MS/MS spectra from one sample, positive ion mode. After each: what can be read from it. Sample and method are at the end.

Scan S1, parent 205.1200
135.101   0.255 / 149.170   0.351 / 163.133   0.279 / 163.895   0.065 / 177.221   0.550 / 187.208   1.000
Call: Small ions: 135.101 C6H15O3+. Retention 502 s.

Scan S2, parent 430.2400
123.117   0.185 <C9H15+> / 176.092   0.062 <C7H14NO4+> / 216.123   1.000 <C10H18NO4+> / 242.139   0.047 <C12H20NO4+ (C9H16O4 lost)> / 430.243   0.637 <precursor>
Call: [M+H]+ of C21H35NO8, probably COC(=O)CCC(=O)OCCN1C(C)(C)CC(OC(=O)CCC(=O)OC)CC1(C)C. Likely class: Carboxylic acids and derivatives. Retention 504 s.
Possible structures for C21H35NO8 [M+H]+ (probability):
  COC(=O)CCC(=O)OCCN1C(C)(C)CC(OC(=O)CCC(=O)OC)CC1(C)C (0.76)
  none of these (0.24)

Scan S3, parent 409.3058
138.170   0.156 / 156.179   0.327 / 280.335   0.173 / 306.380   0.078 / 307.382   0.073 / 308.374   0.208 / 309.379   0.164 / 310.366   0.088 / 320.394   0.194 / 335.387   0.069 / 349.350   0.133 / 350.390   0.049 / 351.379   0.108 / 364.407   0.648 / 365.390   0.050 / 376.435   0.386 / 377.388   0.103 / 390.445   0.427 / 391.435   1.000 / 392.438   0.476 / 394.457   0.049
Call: Composition C23H41N2O4+; not identified further. A better scan would help confirm this. Some main peaks are unassigned, so the spectrum may be mixed. Retention 532 s.

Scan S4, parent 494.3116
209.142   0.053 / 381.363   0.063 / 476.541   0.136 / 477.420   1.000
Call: Tentative composition C27H44NO7+. A better scan would help confirm this. Some main peaks are unassigned, so the spectrum may be mixed. Retention 534 s.

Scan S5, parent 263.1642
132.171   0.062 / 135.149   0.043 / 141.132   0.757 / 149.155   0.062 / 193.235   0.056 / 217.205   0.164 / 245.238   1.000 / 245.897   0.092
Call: Composition C16H23O3+; not identified further. A better scan would help confirm this. Some main peaks are unassigned, so the spectrum may be mixed. Retention 535 s.

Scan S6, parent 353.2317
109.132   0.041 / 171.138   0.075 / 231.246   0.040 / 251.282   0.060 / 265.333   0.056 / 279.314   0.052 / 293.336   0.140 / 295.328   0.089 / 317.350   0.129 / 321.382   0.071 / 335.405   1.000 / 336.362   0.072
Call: Composition C20H33O5+; not identified further. A better scan would help confirm this. Some main peaks are unassigned, so the spectrum may be mixed. Retention 539 s.

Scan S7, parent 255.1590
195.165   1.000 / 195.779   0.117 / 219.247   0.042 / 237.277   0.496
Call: Composition C14H23O4+; not identified further. A better scan would help confirm this. Some main peaks are unassigned, so the spectrum may be mixed. Retention 540 s.

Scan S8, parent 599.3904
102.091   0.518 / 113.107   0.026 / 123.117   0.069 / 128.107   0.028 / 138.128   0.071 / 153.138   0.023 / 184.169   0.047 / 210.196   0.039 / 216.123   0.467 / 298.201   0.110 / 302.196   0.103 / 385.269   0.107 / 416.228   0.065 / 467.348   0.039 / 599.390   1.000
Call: Small ions: 138.128 C9H16N+, 123.117 C9H15+. Tentative formulas, best first: C31H55N2O9+ 0.12. Retention 542 s.

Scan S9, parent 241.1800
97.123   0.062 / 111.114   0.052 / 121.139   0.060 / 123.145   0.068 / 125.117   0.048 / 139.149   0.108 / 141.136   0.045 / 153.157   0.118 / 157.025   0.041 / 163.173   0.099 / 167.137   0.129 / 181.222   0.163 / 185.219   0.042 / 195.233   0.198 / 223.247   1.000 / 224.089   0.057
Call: Composition C14H25O3+; not identified further. A better scan would help confirm this. Some main peaks are unassigned, so the spectrum may be mixed. Retention 543 s.

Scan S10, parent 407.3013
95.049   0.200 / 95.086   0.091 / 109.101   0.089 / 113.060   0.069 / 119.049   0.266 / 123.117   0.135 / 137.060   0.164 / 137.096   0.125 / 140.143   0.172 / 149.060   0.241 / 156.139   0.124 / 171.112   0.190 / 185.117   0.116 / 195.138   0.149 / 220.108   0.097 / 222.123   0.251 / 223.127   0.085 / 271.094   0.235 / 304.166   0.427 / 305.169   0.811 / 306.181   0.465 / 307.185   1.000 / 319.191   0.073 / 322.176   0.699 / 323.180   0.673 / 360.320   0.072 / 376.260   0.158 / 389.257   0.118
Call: Tentative composition C22H39N4O3+. A better scan would help confirm this. Retention 544 s.

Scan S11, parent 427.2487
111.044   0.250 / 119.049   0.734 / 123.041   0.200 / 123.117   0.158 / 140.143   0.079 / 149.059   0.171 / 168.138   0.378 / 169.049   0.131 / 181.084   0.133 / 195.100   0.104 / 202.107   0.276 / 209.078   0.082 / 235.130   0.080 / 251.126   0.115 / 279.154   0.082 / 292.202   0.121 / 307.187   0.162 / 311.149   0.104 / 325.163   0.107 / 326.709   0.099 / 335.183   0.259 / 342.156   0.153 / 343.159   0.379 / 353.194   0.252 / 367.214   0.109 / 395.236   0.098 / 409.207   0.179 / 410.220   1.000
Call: Small ions: 140.143 C9H18N+, 123.117 C9H15+. Retention 546 s.

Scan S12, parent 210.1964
98.097   0.089 <C6H12N+ (C6H12N2 lost)> / 113.108   0.046 <C6H13N2+ (C6H11N lost)> / 136.084   0.051 / 138.128   0.254 <C9H16N+ (C3H8N2 lost)> / 148.112   0.066 / 150.091   0.080 / 153.139   1.000 <C9H17N2+ (C3H7N lost)> / 164.106   0.043 / 192.136   0.053 / 192.174   0.045 / 193.169   0.087 <C12H21N2+ (NH3 lost)>
Call: Likely formula C12H23N3 ([M+H]+, ion C12H24N3+). Retention 548 s.

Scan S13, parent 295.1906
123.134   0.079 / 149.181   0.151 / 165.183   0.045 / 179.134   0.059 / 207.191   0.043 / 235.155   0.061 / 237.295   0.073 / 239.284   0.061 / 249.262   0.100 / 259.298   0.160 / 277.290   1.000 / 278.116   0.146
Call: Composition C17H27O4+; not identified further. A better scan would help confirm this. Some main peaks are unassigned, so the spectrum may be mixed. Retention 550 s.

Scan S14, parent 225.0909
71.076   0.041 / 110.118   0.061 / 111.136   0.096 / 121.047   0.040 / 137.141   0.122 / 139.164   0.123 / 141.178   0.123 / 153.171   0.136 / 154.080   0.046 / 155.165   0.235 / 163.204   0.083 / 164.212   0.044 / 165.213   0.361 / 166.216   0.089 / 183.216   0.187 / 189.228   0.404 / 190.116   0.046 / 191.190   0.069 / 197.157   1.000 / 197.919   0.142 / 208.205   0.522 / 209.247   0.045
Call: Composition C15H13O2+; not identified further. A better scan would help confirm this. Some main peaks are unassigned, so the spectrum may be mixed. Retention 556 s.

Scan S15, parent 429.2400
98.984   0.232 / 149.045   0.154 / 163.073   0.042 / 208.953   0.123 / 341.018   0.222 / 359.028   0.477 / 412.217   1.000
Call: Reads as siloxane background ion. A better scan would help confirm this. Retention 560 s.

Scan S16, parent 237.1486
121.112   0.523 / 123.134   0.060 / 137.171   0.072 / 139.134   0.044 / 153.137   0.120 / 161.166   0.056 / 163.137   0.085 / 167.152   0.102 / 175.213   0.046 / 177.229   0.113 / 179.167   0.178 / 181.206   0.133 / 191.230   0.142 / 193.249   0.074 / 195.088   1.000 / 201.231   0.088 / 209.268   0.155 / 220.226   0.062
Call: Tentative composition C14H21O3+. A better scan would help confirm this. Some main peaks are unassigned, so the spectrum may be mixed. Retention 562 s.

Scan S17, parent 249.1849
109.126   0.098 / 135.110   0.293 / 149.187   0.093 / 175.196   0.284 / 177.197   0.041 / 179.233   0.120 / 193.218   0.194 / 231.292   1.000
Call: Composition C16H25O2+; not identified further. A better scan would help confirm this. Some main peaks are unassigned, so the spectrum may be mixed. Retention 592 s.

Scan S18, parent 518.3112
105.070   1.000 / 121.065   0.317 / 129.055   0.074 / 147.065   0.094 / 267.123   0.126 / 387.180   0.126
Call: Tentative formulas, best first: C29H44NO7+ 0.56. If C29H44NO7+: peaks explained: 387.180 C22H27O6+, 267.123 C14H19O5+, 147.065 C6H11O4+, 129.055 C6H9O3+, 121.065 C8H9O+, 105.070 C8H9+. Retention 593 s.

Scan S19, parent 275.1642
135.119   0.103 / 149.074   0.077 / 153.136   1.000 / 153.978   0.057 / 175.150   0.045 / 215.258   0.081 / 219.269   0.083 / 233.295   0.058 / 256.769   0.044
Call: Composition C17H23O3+; not identified further. A better scan would help confirm this. Some main peaks are unassigned, so the spectrum may be mixed. Retention 596 s.

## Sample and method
Sample origin: Homo sapiens
Mass spectrometer: LTQ Orbitrap Velos
This injection: time: 48 h; treatment: icMERS-CoV infection; material: primary human airway epithelial cells; method: lipidomics LC-MS/MS positive mode, HSS T3 column, LTQ Orbitrap Velos
Data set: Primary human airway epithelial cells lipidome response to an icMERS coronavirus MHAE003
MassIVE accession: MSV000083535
